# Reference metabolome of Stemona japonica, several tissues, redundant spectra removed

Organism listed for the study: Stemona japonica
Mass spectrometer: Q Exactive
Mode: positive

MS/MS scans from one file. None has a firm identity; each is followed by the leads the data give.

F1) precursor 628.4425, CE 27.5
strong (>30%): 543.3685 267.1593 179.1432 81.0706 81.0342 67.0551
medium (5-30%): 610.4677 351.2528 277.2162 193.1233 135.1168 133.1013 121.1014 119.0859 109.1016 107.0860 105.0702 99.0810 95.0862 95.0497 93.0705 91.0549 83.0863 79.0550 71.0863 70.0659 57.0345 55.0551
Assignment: Ion formula probably C34H62NO9+.

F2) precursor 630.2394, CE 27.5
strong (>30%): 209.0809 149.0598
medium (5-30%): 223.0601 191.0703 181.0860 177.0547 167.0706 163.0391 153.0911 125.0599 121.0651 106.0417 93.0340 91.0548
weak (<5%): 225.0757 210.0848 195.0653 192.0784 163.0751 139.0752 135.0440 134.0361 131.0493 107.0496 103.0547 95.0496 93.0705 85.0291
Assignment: Likely formula C28H36O15 ([M+NH4]+, ion C28H40NO15+).

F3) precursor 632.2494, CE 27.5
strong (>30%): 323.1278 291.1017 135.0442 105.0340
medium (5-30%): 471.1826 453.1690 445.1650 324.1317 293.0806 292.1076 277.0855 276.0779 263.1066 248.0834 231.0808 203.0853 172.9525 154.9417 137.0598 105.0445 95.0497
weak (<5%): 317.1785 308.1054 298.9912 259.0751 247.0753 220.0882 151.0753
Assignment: Fragments with one fitting formula: 105.0445 C6H5N2+, 95.0497 C6H7O+.

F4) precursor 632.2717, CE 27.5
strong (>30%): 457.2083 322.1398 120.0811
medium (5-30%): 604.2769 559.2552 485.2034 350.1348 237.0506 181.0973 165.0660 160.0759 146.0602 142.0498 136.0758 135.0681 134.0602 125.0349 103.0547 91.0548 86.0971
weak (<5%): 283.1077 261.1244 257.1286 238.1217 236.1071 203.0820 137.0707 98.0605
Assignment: Losses from the precursor: CO to 604.2769. Likely formula C33H37N5O8 ([M+H]+, ion C33H38N5O8+).

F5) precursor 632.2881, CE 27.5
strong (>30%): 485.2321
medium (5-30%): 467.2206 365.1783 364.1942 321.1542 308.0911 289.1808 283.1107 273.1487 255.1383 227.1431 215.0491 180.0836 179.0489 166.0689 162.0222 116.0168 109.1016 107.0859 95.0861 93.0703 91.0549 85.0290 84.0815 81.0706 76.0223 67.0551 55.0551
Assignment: Fragments with one fitting formula: 109.1016 C8H13+, 107.0859 C8H11+, 95.0861 C7H11+, 93.0703 C7H9+, 85.0290 C4H5O2+.

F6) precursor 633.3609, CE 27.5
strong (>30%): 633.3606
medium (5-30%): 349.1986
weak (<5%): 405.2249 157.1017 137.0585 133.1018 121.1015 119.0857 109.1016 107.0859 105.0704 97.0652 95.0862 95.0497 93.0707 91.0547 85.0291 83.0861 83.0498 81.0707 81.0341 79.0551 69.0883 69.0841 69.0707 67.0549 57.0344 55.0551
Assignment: Likely formula C33H54O10 ([M+Na]+, ion C33H54NaO10+).

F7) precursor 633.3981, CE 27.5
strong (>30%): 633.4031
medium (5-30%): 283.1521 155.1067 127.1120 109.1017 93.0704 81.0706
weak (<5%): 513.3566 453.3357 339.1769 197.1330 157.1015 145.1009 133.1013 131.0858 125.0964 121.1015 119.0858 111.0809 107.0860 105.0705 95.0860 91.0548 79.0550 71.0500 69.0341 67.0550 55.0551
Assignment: Losses from the precursor: C6H12O6 to 453.3357. Fragments with one fitting formula: 155.1067 C9H15O2+, 127.1120 C8H15O+, 111.0809 C7H11O+, 109.1017 C8H13+, 107.0860 C8H11+, 95.0860 C7H11+, 93.0704 C7H9+, 91.0548 C7H7+.

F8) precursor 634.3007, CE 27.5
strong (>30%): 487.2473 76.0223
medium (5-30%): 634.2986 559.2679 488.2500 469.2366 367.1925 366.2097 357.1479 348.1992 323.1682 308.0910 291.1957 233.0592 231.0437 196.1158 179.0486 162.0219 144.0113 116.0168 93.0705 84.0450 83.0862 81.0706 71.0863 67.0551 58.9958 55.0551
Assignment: Likely formula C28H47N3O11S ([M+H]+, ion C28H48N3O11S+). Class: Carboxylic acids and derivatives.

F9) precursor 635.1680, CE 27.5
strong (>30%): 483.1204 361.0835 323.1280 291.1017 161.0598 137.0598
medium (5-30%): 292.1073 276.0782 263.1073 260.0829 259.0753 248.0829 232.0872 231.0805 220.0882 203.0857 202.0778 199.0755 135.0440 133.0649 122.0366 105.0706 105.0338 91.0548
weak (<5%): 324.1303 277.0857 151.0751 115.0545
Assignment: Fragments with one fitting formula: 137.0598 C8H9O2+, 91.0548 C7H7+. Formula candidates: C23H31N4O17+ 0.19.

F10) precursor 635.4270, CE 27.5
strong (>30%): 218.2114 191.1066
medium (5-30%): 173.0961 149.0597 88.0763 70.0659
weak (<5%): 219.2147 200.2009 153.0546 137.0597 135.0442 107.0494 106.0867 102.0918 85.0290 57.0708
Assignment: Fragments with one fitting formula: 88.0763 C4H10NO+. Formula candidates: C35H59N2O8+ 0.57.

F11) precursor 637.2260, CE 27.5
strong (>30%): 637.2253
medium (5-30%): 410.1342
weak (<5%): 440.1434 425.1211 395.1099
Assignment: Tentatively buddlenol C, COc1cc(C(O)C(CO)Oc2c(OC)cc(C3OCC4C(c5cc(OC)c(O)c(OC)c5)OCC34)cc2OC)ccc1O or a related isomer (C32H38O12, [M+Na]+). Class: Furanoid lignans.
Ranked candidates for C32H38O12 [M+Na]+: buddlenol C, COc1cc(C(O)C(CO)Oc2c(OC)cc(C3OCC4C(c5cc(OC)c(O)c(OC)c5)OCC34)cc2OC)ccc1O (22%); not listed (78%)

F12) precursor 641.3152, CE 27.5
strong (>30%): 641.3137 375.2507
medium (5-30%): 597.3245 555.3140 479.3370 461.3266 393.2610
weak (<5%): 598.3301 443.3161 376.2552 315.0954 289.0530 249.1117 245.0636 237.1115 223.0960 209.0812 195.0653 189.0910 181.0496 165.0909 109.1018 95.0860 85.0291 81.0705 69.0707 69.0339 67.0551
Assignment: Losses from the precursor: CO2 to 597.3245, C3H2O3 to 555.3140. Ion formula probably C30H50NaO13+.

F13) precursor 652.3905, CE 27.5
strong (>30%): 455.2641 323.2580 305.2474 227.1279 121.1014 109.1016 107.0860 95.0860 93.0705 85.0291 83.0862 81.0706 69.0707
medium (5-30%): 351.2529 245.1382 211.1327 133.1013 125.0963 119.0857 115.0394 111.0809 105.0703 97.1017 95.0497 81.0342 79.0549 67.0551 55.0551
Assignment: Likely formula C31H54O13 ([M+NH4]+, ion C31H58NO13+).

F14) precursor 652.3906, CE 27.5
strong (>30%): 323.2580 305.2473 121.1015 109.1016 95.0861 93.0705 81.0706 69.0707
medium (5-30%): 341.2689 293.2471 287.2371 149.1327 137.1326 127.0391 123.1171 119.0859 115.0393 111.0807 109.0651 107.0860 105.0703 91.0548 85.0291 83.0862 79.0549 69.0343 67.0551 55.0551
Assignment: Likely formula C31H54O13 ([M+NH4]+, ion C31H58NO13+).

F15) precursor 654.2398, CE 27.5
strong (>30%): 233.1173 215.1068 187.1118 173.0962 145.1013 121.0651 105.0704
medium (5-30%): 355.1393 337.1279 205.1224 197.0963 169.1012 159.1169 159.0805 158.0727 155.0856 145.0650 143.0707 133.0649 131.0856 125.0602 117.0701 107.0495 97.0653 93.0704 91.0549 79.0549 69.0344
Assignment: Fragments with one fitting formula: 169.1012 C13H13+, 159.1169 C12H15+, 145.1013 C11H13+, 131.0856 C10H11+, 121.0651 C8H9O+, 105.0704 C8H9+, 97.0653 C6H9O+, 93.0704 C7H9+. Formula candidates: C30H40NO15+ 0.84. If right, neutral C30H36O15, [M+NH4]+.
